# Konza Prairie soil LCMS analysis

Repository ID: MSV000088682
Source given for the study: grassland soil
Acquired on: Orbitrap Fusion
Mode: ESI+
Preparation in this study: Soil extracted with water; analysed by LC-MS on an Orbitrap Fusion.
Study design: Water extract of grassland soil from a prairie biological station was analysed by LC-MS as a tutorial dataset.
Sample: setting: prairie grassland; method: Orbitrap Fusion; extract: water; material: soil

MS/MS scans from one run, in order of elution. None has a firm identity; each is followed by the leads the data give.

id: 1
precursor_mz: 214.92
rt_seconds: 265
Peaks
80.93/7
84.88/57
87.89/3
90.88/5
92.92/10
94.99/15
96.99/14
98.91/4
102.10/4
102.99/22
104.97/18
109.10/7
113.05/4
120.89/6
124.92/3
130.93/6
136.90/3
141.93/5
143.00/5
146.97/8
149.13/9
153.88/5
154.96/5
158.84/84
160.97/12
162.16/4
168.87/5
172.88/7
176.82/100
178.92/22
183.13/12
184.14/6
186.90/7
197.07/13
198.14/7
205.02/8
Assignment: Likely inorganic or metal-containing ion.

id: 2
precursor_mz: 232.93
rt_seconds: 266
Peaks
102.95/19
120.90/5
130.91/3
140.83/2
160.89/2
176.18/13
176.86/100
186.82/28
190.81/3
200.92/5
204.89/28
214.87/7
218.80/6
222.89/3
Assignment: Likely inorganic or metal-containing ion.

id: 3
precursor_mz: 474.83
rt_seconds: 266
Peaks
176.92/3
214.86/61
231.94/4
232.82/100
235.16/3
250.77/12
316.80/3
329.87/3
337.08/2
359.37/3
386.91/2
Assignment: Likely inorganic or metal-containing ion.
